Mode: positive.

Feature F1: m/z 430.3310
430.3316	100	C27H44NO3+ (precursor)
412.3208	94	C27H42NO2+ (H2O lost)
318.0381	5
220.0804	5
79.0418	4
-> Tentative composition C27H44NO3+.
